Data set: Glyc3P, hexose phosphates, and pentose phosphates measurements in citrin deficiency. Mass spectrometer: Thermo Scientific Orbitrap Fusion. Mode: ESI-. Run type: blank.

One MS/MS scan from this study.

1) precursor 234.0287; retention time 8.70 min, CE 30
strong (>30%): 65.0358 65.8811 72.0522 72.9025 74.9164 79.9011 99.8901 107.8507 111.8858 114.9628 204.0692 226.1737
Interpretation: Reads as inorganic or metal-containing ion. Estimated probability 0.65.
